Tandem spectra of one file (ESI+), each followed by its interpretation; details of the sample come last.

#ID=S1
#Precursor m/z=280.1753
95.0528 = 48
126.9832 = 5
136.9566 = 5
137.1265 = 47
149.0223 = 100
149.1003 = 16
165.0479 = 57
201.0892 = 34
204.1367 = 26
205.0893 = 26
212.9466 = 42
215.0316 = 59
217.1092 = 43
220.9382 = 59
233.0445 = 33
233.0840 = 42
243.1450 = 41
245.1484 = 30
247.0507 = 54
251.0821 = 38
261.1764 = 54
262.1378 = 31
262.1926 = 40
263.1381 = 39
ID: Best ion formula, uncertain: C12H26NO6+. This ion alone may not settle the call. Much of the strong signal is not assigned to this ion. It comes off at 208 s.

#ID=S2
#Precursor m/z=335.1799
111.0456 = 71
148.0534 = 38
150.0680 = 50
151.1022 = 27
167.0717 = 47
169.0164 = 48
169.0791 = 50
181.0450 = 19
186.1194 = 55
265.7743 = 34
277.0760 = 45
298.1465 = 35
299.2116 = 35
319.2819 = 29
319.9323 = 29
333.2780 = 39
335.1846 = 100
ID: Best ion formula, uncertain: C17H28NaO5+. This ion alone may not settle the call. Much of the strong signal is not assigned to this ion. It comes off at 212 s.

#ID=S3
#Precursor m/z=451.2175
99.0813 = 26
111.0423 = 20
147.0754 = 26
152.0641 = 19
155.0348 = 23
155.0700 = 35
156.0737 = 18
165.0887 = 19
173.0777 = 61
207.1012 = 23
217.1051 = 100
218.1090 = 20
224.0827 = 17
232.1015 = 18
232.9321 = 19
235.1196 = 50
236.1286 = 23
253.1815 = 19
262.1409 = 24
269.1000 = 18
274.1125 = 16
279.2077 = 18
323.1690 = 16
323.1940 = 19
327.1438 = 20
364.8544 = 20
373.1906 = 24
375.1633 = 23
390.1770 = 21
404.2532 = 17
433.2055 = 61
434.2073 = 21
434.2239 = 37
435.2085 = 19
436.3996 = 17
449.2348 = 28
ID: The ion is C20H35O11+. A better scan would help confirm this. Much of the strong signal is not assigned to this ion. It comes off at 214 s.

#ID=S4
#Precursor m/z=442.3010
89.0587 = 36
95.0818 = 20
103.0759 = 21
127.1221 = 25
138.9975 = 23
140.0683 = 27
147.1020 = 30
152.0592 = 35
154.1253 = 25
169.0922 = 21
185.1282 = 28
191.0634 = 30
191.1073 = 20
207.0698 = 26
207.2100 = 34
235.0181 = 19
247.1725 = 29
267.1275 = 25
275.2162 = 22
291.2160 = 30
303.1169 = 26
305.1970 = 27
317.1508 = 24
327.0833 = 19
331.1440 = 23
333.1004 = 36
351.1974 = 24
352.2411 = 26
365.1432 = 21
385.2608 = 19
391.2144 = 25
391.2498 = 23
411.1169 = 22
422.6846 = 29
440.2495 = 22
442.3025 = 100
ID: Best ion formula, uncertain: C20H44NO9+. This spectrum alone may not be enough to confirm it. Much of the strong signal is not assigned to this ion. It comes off at 243 s.

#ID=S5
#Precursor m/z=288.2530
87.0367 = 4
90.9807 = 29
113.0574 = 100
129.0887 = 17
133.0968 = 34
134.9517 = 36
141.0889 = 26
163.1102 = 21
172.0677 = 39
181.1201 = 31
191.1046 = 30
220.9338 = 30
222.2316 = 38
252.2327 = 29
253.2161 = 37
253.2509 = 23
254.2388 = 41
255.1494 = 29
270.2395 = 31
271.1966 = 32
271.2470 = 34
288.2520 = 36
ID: Best ion formula, uncertain: C16H34NO3+. A better scan would help confirm this. Much of the strong signal is not assigned to this ion. It comes off at 265 s.

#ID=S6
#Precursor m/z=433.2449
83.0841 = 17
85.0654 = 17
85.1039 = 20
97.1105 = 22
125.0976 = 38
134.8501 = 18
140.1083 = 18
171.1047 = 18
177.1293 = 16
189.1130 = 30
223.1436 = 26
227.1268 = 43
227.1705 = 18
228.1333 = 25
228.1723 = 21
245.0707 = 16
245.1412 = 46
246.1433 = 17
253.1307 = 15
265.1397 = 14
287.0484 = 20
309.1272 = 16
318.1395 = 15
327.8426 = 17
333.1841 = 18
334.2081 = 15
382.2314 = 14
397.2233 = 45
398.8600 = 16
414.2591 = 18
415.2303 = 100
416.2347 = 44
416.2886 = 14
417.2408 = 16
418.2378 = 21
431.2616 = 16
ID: The ion is C21H37O9+. A better scan would help confirm this. Much of the strong signal is not assigned to this ion. It comes off at 268 s.

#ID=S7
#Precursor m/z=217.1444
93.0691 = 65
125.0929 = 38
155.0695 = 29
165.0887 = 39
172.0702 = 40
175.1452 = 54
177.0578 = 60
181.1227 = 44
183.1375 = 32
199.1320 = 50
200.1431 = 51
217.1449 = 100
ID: The ion is C11H21O4+. A better scan would help confirm this. It comes off at 269 s.

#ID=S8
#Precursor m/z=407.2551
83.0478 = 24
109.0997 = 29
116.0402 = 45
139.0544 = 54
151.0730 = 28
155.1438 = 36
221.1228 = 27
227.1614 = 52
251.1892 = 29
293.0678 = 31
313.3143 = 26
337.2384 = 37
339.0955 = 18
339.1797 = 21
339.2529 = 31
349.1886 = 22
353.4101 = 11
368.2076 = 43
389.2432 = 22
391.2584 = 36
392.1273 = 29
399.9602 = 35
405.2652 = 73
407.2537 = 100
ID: Mass differences fit H2O to 389.2432. Low-mass fragments fit 155.1438 C10H19O+. It comes off at 289 s.

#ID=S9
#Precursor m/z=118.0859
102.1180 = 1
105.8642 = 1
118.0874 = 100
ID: The ion is C5H12NO2+. A better scan would help confirm this. It comes off at 305 s.

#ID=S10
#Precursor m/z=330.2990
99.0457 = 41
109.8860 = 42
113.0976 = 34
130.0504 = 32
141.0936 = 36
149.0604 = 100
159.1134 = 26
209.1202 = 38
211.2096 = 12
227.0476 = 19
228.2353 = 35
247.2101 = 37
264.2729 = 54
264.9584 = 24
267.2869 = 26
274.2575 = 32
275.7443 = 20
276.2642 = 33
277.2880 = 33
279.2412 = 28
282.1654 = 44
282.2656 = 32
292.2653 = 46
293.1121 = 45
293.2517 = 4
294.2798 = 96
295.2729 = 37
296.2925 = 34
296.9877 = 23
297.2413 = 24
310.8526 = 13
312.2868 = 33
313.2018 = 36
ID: Best ion formula, uncertain: C19H40NO3+. Much of the strong signal is not assigned to this ion. It comes off at 310 s.

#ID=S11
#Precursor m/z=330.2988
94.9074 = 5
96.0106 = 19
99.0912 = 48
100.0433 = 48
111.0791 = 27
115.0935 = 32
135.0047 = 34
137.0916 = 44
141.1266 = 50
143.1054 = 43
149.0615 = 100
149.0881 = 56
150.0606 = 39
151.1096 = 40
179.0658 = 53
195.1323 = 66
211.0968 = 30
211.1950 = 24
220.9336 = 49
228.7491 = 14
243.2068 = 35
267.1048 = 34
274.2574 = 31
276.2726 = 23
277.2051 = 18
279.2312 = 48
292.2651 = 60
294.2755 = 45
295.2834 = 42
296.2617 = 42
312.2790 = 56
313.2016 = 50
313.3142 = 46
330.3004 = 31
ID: The ion is C19H40NO3+. A better scan would help confirm this. Much of the strong signal is not assigned to this ion. It comes off at 314 s.

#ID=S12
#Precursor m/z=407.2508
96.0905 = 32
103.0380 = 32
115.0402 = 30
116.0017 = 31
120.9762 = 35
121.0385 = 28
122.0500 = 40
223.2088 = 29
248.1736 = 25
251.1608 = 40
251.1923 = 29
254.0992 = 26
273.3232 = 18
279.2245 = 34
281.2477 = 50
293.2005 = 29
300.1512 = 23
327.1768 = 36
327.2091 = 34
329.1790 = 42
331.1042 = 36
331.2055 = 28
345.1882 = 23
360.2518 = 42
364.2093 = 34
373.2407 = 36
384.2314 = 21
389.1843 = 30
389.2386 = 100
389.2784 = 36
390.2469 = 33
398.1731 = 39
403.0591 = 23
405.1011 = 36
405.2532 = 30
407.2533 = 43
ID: Mass differences fit H2O to 389.2386. Low-mass fragments fit 103.0380 C4H7O3+. Candidate ion formulas, none certain: C17H35N4O7+ 0.14. It comes off at 315 s.

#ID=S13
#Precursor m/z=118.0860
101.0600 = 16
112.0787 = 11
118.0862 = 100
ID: Best ion formula, uncertain: C5H12NO2+. A better scan would help confirm this. (p = 0.87). It comes off at 332 s.
Peak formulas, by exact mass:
118.0862: C5H12NO2+ (precursor)
101.0600: C5H9O2+ loss of NH3

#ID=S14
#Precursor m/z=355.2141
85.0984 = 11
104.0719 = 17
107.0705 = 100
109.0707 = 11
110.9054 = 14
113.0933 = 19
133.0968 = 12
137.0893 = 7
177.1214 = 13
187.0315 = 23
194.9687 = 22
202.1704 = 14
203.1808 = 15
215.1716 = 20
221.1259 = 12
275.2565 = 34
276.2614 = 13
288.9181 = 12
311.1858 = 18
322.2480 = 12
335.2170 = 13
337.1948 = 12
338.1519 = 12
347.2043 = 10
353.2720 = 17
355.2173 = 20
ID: Best ion formula, uncertain: C16H35O6S+. A better scan would help confirm this. Much of the strong signal is not assigned to this ion. It comes off at 371 s.

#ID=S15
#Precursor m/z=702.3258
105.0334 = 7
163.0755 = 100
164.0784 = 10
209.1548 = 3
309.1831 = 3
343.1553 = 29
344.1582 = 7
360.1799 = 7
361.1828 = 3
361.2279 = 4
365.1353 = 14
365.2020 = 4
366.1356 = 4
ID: [2M+NH4]+ of C20H22O5; best candidate, uncertain: Di(propylene glycol) dibenzoate, CC(COCC(C)OC(=O)c1ccccc1)OC(=O)c1ccccc1. This ion alone may not settle the call. (p = 0.50). It comes off at 378 s.
Peak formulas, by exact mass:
360.1799: C20H26NO5+
343.1553: C20H23O5+
163.0755: C10H11O2+
105.0334: C7H5O+

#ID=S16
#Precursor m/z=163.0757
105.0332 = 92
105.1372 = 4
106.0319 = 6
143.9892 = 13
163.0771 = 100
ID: Candidate ion formulas, none certain: C10H11O2+ 0.47. It comes off at 379 s.

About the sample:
Organism: Homo sapiens
Instrument: maXis
Material: skin swab, Face
Clinical group: healthy
Time: week 9
Method: C18 positive ESI, maXis Q-TOF
Treatment: personal products resumed
Study: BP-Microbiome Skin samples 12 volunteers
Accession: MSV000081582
